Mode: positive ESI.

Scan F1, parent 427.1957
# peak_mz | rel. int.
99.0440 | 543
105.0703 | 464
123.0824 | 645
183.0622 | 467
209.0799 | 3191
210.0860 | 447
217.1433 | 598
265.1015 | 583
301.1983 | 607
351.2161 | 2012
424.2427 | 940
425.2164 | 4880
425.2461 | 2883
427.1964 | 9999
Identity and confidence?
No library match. No formula scored well. Low-mass fragments fit 123.0824 C8H11O+. tR 296 s.

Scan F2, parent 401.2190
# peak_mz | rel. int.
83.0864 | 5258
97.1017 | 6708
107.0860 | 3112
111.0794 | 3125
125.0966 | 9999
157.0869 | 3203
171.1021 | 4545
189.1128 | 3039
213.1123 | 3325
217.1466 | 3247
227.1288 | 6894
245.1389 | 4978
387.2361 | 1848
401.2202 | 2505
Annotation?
Tentative composition C20H33O8+. tR 313 s.

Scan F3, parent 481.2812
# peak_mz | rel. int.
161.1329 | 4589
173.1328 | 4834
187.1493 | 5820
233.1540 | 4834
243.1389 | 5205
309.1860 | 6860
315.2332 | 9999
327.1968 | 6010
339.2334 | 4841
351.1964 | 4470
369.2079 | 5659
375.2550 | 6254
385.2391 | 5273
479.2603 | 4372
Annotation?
Tentative composition C26H41O8+. tR 282 s.

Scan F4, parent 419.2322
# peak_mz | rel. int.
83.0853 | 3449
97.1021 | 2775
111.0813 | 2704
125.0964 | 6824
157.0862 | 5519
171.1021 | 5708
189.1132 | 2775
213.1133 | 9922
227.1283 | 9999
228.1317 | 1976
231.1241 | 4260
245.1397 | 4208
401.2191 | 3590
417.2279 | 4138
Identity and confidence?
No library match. Candidate ion formulas, none certain: C20H35O9+ (85% of fragment height). If right, neutral C20H34O9, [M+H]+. Mass differences fit H2O to 401.2191. Low-mass fragments fit 97.1021 C7H13+, 83.0853 C6H11+. tR 314 s.

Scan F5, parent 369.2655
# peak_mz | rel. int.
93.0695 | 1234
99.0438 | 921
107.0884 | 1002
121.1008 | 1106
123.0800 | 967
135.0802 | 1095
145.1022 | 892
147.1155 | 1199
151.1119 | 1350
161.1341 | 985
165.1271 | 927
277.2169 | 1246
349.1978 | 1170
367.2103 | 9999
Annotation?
Ion C21H37O5+, likely [M+H]+ of C21H36O5; structure open. tR 304 s.

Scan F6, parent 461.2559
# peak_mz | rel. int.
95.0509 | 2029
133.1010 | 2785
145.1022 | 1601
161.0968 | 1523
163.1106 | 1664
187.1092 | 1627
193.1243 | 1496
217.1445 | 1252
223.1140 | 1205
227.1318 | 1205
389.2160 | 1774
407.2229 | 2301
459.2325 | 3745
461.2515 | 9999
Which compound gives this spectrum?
Tentative composition C26H37O7+. This scan alone may not settle the call. tR 319 s.
Ranked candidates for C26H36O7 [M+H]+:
  0.11 Tridesacetoxykhivorin, CC1(C)C(O)CC(O)C2(C)C1CC(O)C1(C)C2CCC2(C)C(c3ccoc3)OC(=O)C3OC321
  0.03 CC1(C)C(O)CC(O)C2(C)C1CC(=O)C1(C)C2CCC2(C)C(c3ccoc3)OC(=O)CC21O
  0.86 none of these

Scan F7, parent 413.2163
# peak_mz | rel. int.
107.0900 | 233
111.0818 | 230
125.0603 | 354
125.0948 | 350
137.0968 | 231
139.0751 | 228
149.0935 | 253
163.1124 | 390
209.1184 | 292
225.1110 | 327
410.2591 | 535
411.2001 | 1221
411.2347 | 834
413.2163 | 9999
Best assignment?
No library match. No formula scored well. tR 300 s.

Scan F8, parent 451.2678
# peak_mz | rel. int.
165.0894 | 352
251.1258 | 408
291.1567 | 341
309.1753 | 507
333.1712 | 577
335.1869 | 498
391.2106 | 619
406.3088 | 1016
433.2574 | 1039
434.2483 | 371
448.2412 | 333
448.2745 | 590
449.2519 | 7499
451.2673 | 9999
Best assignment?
Tentative composition C23H40NaO7+. This scan alone may not settle the call. tR 319 s.

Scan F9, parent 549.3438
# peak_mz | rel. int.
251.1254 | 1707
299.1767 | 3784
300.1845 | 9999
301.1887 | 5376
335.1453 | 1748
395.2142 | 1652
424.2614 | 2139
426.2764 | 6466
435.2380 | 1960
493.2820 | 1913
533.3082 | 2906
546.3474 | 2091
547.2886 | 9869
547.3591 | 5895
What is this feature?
Ion C32H45N4O4+, likely [M+H]+ of C32H44N4O4; structure open. This scan alone may not settle the call. tR 310 s.

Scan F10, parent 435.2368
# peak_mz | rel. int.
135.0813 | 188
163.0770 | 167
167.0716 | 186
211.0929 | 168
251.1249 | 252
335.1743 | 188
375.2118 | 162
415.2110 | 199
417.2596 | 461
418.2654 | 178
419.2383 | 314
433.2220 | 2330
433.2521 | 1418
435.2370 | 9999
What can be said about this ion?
Tentative composition C22H36NaO7+. tR 289 s.

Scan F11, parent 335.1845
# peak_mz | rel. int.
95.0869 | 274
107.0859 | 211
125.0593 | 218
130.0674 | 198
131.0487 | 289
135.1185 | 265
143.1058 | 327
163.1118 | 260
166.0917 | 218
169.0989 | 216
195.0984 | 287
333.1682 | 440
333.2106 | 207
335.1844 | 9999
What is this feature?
Tentative composition C17H28NaO5+. This scan alone may not settle the call. tR 292 s.

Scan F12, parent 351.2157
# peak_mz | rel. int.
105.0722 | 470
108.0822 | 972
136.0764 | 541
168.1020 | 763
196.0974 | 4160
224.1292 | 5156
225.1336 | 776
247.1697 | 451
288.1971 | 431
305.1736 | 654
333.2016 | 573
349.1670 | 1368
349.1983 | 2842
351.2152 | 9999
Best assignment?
Composition C20H31O5+; not identified further. This scan alone may not settle the call. tR 297 s.

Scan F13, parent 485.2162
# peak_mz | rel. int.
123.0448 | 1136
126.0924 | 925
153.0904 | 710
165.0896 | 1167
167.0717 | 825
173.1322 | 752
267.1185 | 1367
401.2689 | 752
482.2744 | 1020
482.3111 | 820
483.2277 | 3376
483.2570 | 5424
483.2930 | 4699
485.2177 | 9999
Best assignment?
Tentative composition C25H34NaO8+. This scan alone may not settle the call. tR 287 s.

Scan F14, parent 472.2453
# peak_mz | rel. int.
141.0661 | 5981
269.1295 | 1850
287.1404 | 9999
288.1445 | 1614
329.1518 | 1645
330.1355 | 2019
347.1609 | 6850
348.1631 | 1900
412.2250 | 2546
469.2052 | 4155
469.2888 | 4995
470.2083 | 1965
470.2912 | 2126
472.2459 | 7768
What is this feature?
Ion C25H34N3O6+, likely [M+H]+ of C25H33N3O6; structure open. This scan alone may not settle the call. tR 295 s.

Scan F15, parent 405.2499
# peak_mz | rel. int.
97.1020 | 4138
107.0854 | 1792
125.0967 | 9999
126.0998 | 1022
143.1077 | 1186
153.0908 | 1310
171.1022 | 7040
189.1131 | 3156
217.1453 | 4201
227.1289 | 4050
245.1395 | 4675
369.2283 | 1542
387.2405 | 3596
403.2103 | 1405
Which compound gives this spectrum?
Tentative composition C20H37O8+. tR 317 s.

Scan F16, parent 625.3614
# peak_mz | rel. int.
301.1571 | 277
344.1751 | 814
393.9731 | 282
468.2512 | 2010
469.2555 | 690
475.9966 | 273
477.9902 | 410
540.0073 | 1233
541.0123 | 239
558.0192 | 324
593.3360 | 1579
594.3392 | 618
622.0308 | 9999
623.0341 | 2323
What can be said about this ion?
Composition C34H49N4O7+; not identified further. This scan alone may not settle the call. Some main peaks are unassigned, so the spectrum may be mixed. tR 287 s.

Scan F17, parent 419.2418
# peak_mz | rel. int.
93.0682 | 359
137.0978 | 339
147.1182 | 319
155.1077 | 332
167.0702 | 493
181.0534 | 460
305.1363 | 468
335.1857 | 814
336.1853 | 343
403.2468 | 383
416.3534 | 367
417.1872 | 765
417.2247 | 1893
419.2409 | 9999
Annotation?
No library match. No formula scored well. tR 304 s.

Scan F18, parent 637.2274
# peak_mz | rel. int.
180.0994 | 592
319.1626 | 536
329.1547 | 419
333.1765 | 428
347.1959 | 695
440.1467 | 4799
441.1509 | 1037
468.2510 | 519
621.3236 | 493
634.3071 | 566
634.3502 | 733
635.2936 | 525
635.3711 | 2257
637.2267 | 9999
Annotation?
Tentative composition C32H38NaO12+. tR 295 s.

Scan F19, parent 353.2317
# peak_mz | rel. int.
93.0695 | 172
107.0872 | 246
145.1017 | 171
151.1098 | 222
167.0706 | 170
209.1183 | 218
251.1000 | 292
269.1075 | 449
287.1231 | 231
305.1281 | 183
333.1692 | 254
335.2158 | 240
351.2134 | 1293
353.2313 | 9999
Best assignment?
Composition C18H34NaO5+; not identified further. This scan alone may not settle the call. tR 314 s.

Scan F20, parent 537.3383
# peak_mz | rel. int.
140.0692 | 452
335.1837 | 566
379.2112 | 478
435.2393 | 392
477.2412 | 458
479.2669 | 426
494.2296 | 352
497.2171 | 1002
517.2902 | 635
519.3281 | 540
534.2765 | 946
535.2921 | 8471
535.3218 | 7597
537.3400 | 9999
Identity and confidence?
Tentative composition C29H49N2O5S+. This ion alone may not settle the call. tR 297 s.

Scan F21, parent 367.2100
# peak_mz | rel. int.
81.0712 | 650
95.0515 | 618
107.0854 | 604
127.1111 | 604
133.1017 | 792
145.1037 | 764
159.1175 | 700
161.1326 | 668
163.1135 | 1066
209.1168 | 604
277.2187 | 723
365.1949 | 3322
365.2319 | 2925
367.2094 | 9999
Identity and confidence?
Tentative composition C18H32NaO6+. This scan alone may not settle the call. tR 302 s.

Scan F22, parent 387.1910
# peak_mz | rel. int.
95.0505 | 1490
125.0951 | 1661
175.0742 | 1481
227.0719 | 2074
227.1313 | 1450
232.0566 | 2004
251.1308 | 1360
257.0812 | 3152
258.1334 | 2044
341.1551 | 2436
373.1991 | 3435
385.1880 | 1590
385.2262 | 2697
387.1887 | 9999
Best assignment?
Tentative composition C19H28N2NaO5+. This ion alone may not settle the call. tR 283 s.

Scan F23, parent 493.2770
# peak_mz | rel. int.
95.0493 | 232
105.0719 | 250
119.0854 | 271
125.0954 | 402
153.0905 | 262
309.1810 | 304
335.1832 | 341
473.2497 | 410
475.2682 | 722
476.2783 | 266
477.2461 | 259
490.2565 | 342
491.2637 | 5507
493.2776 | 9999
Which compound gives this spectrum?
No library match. Candidate ion formulas, none certain: C22H41N2O10+ (100% of fragment height); C25H42NaO8+ (96% of fragment height). Mass differences fit H2O to 475.2682. tR 292 s.

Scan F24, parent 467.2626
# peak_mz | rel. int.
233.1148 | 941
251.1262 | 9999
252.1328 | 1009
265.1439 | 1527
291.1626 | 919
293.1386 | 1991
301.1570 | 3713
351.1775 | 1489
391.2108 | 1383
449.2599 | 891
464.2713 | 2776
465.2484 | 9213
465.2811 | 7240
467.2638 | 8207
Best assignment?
Ion C23H40NaO8+, likely [M+Na]+ of C23H40O8; structure open. tR 304 s.

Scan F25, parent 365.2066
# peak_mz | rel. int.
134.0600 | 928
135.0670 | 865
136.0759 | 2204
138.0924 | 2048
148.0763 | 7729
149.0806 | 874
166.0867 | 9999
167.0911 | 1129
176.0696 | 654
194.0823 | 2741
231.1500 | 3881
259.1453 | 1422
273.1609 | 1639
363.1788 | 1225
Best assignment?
Tentative composition C19H29N2O5+. tR 282 s.

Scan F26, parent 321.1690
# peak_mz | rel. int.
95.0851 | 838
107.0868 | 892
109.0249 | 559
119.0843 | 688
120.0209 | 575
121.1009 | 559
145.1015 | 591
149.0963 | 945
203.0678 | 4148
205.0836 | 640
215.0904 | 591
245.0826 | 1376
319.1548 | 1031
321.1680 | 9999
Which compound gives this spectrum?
Tentative composition C16H26NaO5+. This scan alone may not settle the call. tR 293 s.
Ranked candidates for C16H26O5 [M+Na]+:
  0.19 Artemether, COC1OC2OC3(C)CCC4C(C)CCC(C1C)C24OO3
  0.81 none of these

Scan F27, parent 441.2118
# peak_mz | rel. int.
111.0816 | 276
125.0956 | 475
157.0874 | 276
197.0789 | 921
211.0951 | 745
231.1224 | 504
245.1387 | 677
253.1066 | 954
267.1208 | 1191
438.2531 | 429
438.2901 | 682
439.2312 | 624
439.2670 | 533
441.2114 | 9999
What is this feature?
Tentative composition C20H34NaO9+. tR 309 s.

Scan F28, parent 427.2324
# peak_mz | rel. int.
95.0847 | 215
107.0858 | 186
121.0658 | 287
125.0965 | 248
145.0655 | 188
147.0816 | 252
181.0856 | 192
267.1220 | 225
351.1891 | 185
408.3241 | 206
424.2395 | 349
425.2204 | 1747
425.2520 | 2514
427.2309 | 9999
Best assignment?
Composition C20H36NaO8+; not identified further. This scan alone may not settle the call. tR 318 s.

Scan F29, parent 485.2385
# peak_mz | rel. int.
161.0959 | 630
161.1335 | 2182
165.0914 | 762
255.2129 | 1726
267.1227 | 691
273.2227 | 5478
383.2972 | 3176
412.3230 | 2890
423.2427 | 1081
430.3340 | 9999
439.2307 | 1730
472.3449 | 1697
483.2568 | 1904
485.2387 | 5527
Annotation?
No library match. No formula scored well. Mass differences fit CH2O2 to 439.2307, C12H20O10 to 161.1335. tR 312 s.

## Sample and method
Organism or sample type: Homo sapiens
MS platform: maXis
Preparation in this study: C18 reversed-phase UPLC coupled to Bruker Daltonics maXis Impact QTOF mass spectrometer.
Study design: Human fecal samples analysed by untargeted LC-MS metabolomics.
Material: feces
Method: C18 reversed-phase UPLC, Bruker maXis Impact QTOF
Data set: ONR - Human- QTOF
Keywords: human, fecal
Repository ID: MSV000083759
